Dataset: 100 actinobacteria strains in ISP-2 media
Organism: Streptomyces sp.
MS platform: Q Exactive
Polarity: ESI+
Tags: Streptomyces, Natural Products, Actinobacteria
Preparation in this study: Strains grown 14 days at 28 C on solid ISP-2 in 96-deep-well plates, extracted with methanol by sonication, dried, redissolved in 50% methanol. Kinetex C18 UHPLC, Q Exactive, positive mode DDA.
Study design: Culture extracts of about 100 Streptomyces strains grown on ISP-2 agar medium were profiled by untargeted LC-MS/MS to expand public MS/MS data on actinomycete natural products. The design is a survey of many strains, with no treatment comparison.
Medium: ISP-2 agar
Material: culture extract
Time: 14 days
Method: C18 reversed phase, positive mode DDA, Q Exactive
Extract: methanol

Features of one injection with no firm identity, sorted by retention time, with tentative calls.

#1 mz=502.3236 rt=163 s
100.0394=4.2 [C4H6NO2+],
102.0915=4.0,
138.0916=2.5,
154.0864=5.1 [C8H12NO2+],
165.1025=5.9 [C9H13N2O+],
166.0865=51.7 [C9H12NO2+],
167.0898=2.8,
183.1131=10.5 [C9H15N2O2+],
184.0970=21.2 [C9H14NO3+],
187.1079=7.1 [C8H15N2O3+],
201.1236=100.0,
202.1270=6.0,
263.1392=2.3,
283.1291=12.0 [C13H19N2O5+],
301.1398=3.8,
319.2344=10.0 [C14H31N4O4+ loss of C9H13NO3],
387.2243=8.0 [C17H31N4O6+ loss of C6H13NO],
401.2400=75.6 [C18H33N4O6+ loss of C5H11NO],
402.2432=10.6,
484.3137=26.5 [C23H42N5O6+ loss of H2O],
485.3164=5.1,
502.3247=9.2 [C23H44N5O7+ (precursor)]
-> Likely NCCCCCN(O)C(=O)CCC(=O)NCCCCCN(O)C(=O)CCC(=O)NCCCCC=O (C23H43N5O7, [M+H]+). Class: Fatty Acyls. Estimated probability 0.71.
Ranked candidates for C23H43N5O7 [M+H]+: NCCCCCN(O)C(=O)CCC(=O)NCCCCCN(O)C(=O)CCC(=O)NCCCCC=O 0.71; other 0.29

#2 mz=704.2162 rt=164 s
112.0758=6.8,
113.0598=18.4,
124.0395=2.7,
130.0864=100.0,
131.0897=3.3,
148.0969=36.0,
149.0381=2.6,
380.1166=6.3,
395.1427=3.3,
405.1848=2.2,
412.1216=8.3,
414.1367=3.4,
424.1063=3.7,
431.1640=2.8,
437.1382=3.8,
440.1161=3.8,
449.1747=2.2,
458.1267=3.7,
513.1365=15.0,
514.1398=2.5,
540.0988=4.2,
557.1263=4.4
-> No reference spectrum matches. Tentative formulas, best first: C34H39FNO12S+ 0.79; C33H38NO16+ 0.16. Assuming C34H39FNO12S+: fragments: 148.0969 C6H14NO3+, 130.0864 C6H12NO2+, 113.0598 C6H9O2+, 112.0758 C6H10NO+.

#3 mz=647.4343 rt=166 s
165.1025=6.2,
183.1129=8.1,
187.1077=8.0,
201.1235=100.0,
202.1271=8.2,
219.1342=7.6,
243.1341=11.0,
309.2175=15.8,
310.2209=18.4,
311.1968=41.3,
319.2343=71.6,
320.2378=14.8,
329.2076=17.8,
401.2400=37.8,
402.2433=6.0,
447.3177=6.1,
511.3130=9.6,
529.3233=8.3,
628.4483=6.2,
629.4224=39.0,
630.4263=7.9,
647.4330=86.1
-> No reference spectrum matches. Tentative formulas, best first: C30H59N6O9+ 0.87. If right, neutral C30H58N6O9, [M+H]+. Assuming C30H59N6O9+: main product ions: 629.4224 C30H57N6O8+, 529.3233 C25H45N4O8+, 447.3177 C21H43N4O6+, 401.2400 C18H33N4O6+, 319.2343 C14H31N4O4+, 309.2175 C17H29N2O3+, 187.1077 C8H15N2O3+, 183.1129 C9H15N2O2+, 165.1025 C9H13N2O+. Neutral losses: H2O to 629.4224.

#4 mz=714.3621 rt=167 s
130.0865=0.7 [C6H12NO2+],
357.1774=0.7,
410.1510=1.0,
414.1451=1.0,
454.1519=1.4,
496.2340=1.6,
510.2506=4.0,
514.2454=5.1,
528.2599=0.7,
554.2526=0.8,
578.2406=1.2 [C25H36N7O7S+ loss of C8H17Na],
592.2558=3.0 [C26H38N7O7S+ loss of C7H15Na],
596.2509=5.2 [C28H39N5NaO6S+ loss of C5H14N2O],
597.2560=0.7,
610.2680=2.1 [C29H41N5NaO6S+ loss of C4H12N2O],
614.2603=0.9 [C28H41N5NaO7S+ loss of C5H12N2],
678.3433=1.1,
679.3249=2.8,
696.3514=16.0 [C33H51N7NaO6S+ loss of H2O],
697.3371=7.8 [C33H50N6NaO7S+ loss of NH3],
698.3400=1.5,
714.3622=100.0 [C33H53N7NaO7S+ (precursor)]
-> Ion formula probably C33H53N7NaO7S+. Estimated probability 0.51.

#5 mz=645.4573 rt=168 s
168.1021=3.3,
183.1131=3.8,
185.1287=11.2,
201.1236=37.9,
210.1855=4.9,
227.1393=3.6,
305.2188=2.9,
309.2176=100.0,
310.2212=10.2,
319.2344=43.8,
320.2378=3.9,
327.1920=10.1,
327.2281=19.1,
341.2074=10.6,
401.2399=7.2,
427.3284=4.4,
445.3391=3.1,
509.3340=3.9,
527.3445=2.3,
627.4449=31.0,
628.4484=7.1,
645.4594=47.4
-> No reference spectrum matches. Tentative formulas, best first: C36H61N4O6+ 0.29. Neutral losses: H2O to 627.4449.

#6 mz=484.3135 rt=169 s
100.0393=2.1,
138.0914=2.2,
154.0864=3.1,
165.1025=3.4,
166.0864=100.0 [C9H12NO2+],
167.0897=4.7,
183.1130=5.6 [C9H15N2O2+],
201.1235=43.4,
202.1270=2.1,
283.1291=5.0 [C13H19N2O5+],
366.2027=2.2,
401.2399=19.9 [C18H33N4O6+ loss of C5H9N],
484.3135=15.8 [C23H42N5O6+ (precursor)]
-> Likely formula C23H41N5O6 ([M+H]+, ion C23H42N5O6+). Estimated probability 0.80.

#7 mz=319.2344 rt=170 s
100.0394=7.1 [C4H6NO2+],
102.0915=11.6 [C5H12NO+],
119.1181=11.7 [C5H15N2O+],
120.0810=2.6,
137.1075=2.1,
138.0915=2.5,
154.0865=8.2 [C8H12NO2+ loss of C6H19N3O2],
165.1025=7.2 [C9H13N2O+ loss of C5H18N2O3],
168.1022=2.7,
185.1288=8.6 [C9H17N2O2+ loss of C5H14N2O2],
201.1236=100.0,
202.1274=3.8,
204.1386=6.0 [C13H18NO+ loss of CH13N3O3],
303.1707=13.9,
319.2344=41.6 [C14H31N4O4+ (precursor)]
-> Likely formula C14H30N4O4 ([M+H]+, ion C14H31N4O4+). Estimated probability 0.90.
Ranked candidates for C14H30N4O4 [M+H]+: NCCCCCN(O)C(=O)CCC(=O)NCCCCCNO (in silico) 0.15; NCCCCCN(O)C(=O)CCC(=O)N(O)CCCCCN (in silico) 0.06; other 0.79

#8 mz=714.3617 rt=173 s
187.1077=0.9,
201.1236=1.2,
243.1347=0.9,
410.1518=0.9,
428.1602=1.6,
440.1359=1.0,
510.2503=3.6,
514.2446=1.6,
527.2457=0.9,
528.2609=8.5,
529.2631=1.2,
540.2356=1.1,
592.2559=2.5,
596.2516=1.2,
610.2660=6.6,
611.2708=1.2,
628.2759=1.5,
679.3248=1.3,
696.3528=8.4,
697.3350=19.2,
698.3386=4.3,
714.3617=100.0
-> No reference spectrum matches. Tentative formulas, best first: C37H52N3O11+ 0.18. Neutral losses: NH3 to 697.3350, H2O to 696.3528.

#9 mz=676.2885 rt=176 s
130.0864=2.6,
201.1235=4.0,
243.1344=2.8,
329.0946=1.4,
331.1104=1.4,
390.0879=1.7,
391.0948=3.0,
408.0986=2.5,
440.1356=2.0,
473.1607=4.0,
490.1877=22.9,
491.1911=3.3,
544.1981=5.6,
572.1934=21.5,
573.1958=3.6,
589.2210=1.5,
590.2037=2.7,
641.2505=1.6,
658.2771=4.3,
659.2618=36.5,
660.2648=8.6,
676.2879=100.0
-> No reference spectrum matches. Tentative formulas, best first: C34H44F2N3O7S+ 0.12. Neutral losses: NH3 to 659.2618, H2O to 658.2771. Fragments with one fitting formula: 130.0864 C6H12NO2+.

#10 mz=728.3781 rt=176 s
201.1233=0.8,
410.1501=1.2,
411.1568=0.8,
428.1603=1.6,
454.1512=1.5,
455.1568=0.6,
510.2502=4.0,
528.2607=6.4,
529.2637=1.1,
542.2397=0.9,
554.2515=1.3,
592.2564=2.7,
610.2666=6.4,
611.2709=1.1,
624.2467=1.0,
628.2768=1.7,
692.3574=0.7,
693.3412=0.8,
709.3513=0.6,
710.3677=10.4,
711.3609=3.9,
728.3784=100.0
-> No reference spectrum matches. Tentative formulas, best first: C43H53F2N3O3P+ 0.49. Neutral losses: H2O to 710.3677.

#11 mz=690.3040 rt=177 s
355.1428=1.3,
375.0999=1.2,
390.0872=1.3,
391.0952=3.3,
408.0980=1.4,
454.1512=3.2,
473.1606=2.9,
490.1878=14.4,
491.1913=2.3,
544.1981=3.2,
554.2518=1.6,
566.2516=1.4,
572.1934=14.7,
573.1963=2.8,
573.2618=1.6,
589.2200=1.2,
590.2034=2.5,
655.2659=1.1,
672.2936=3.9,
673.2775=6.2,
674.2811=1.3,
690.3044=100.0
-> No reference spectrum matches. No formula scored well. Neutral losses: NH3 to 673.2775, H2O to 672.2936.

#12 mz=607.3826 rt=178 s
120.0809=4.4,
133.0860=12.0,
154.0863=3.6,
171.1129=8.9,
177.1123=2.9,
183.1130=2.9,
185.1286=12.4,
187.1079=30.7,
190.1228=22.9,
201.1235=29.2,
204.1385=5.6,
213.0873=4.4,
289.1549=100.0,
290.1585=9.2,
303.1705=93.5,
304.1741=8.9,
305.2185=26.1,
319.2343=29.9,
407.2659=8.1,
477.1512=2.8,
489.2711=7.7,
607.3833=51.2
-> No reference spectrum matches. No formula scored well. Fragments with one fitting formula: 171.1129 C8H15N2O2+, 133.0860 C6H13O3+.

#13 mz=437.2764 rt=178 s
100.0394=2.5,
102.0915=6.2 [C5H12NO+],
119.1181=3.9,
154.0865=2.4,
165.1025=5.5 [C9H13N2O+],
183.1130=3.3,
201.1235=100.0,
202.1271=3.7,
220.1335=5.3 [C13H18NO2+],
237.1602=2.0,
319.1656=79.8 [C17H23N2O4+ loss of C5H14N2O],
320.1690=6.7,
437.2763=44.0 [C22H37N4O5+ (precursor)]
-> Likely legonoxamine D, NCCCCCN(O)C(=O)CCC(=O)NCCCCCN(O)C(=O)Cc1ccccc1 (C22H36N4O5, [M+H]+). Estimated probability 0.86.
Ranked candidates for C22H36N4O5 [M+H]+: legonoxamine D, NCCCCCN(O)C(=O)CCC(=O)NCCCCCN(O)C(=O)Cc1ccccc1 0.86; other 0.14

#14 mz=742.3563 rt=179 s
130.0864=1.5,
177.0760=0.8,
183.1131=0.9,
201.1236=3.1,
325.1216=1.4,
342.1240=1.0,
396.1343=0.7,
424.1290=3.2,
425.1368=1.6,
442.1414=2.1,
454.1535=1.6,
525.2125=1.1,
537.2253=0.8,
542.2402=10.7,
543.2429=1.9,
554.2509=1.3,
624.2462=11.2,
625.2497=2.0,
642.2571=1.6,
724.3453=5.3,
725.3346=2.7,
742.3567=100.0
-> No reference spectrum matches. No formula scored well. Neutral losses: H2O to 724.3453. Fragments with one fitting formula: 130.0864 C6H12NO2+.

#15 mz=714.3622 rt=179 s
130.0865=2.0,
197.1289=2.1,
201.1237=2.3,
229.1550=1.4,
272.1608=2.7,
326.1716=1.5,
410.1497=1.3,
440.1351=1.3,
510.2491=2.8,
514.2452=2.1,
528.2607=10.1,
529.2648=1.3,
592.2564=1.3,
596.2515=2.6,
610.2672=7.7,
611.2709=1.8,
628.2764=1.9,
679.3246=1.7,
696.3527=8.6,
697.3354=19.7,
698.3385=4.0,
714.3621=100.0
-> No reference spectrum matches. Tentative formulas, best first: C37H52N3O11+ 0.23. Neutral losses: NH3 to 697.3354, H2O to 696.3527. Fragments with one fitting formula: 130.0865 C6H12NO2+.

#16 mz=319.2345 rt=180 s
100.0394=8.5 [C4H6NO2+],
102.0915=12.7 [C5H12NO+],
119.1180=12.0 [C5H15N2O+],
138.0915=3.1,
154.0865=8.2 [C8H12NO2+ loss of C6H19N3O2],
160.0429=7.3,
165.1025=7.6 [C9H13N2O+ loss of C5H18N2O3],
201.1236=100.0,
202.1270=6.0,
220.0973=2.5,
236.0370=2.7,
239.0704=7.1,
257.0810=6.3,
273.1252=2.2,
280.0972=3.0,
301.1183=2.9,
301.1546=2.2,
319.2344=39.9 [C14H31N4O4+ (precursor)]
-> Likely formula C14H30N4O4 ([M+H]+, ion C14H31N4O4+). Estimated probability 0.89.
Ranked candidates for C14H30N4O4 [M+H]+: NCCCCCN(O)C(=O)CCC(=O)NCCCCCNO (in silico) 0.15; NCCCCCN(O)C(=O)CCC(=O)N(O)CCCCCN (in silico) 0.06; other 0.79

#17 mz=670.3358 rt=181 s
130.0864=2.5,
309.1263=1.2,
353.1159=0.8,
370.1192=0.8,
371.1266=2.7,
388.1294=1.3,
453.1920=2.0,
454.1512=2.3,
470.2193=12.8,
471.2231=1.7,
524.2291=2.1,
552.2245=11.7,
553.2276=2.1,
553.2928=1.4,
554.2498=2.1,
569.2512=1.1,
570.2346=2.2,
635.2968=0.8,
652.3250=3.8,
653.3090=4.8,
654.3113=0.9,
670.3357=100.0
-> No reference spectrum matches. Tentative formulas, best first: C38H49NNaO8+ 0.51; C35H48N3O10+ 0.15. If right, neutral C38H49NO8, [M+Na]+. Assuming C38H49NNaO8+: fragment formulas: 653.3090 C38H46NaO8+, 652.3250 C38H47NNaO7+, 554.2498 C32H37NNaO6+, 524.2291 C29H34NO8+, 470.2193 C26H32NO7+, 454.1512 C24H24NO8+, 453.1920 C26H29O7+, 130.0864 C6H12NO2+. Neutral losses: NH3 to 653.3090, H2O to 652.3250.

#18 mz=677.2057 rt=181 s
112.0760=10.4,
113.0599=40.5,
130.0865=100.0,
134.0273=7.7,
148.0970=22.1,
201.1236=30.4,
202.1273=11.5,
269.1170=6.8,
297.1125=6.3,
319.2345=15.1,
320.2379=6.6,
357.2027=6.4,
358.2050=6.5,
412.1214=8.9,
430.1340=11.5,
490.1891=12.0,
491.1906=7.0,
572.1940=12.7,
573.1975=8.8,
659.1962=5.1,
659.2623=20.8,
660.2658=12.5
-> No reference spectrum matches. No formula scored well. Fragments with one fitting formula: 148.0970 C6H14NO3+, 130.0865 C6H12NO2+, 113.0599 C6H9O2+, 112.0760 C6H10NO+.

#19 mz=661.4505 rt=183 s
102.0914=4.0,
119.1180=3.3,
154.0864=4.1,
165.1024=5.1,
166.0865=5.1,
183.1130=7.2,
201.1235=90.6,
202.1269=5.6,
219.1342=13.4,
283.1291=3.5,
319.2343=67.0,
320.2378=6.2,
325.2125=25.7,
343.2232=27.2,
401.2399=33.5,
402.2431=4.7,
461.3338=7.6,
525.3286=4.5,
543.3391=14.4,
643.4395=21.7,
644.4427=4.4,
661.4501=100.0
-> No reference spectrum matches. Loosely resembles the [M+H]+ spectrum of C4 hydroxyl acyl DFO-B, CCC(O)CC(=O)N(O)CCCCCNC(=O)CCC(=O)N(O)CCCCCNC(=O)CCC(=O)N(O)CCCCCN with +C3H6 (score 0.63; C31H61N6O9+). Tentative formulas, best first: C31H61N6O9+ 0.45. Neutral losses: H2O to 643.4395. Fragments with one fitting formula: 165.1024 C9H13N2O+.

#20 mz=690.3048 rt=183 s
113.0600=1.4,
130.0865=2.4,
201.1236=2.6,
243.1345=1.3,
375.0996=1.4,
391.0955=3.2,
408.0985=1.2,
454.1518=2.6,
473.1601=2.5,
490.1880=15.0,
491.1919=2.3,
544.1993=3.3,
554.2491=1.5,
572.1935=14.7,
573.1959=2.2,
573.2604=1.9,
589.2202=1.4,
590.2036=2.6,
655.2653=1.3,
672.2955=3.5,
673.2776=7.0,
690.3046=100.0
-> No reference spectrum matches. No formula scored well. Neutral losses: NH3 to 673.2776, H2O to 672.2955. Fragments with one fitting formula: 130.0865 C6H12NO2+, 113.0600 C6H9O2+.

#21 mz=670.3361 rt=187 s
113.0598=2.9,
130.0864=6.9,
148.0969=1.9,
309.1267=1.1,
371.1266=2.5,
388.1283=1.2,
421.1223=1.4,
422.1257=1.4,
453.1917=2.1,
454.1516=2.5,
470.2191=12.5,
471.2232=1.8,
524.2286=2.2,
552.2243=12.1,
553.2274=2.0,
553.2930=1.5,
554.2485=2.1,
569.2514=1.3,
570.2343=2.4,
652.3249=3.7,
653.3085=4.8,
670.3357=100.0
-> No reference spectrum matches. Tentative formulas, best first: C35H48N3O10+ 0.44. Neutral losses: NH3 to 653.3085, H2O to 652.3249. Fragments with one fitting formula: 148.0969 C6H14NO3+, 130.0864 C6H12NO2+, 113.0598 C6H9O2+.

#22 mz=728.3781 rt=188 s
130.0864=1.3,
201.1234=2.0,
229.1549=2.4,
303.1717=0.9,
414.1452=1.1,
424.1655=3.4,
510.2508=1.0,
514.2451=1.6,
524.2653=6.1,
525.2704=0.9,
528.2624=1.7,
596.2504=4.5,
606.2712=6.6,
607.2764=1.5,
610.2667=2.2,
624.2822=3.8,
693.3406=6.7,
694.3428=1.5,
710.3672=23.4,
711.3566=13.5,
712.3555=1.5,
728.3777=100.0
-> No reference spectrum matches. No formula scored well. Neutral losses: H2O to 710.3672, H2O + NH3 to 693.3406. Fragments with one fitting formula: 130.0864 C6H12NO2+.
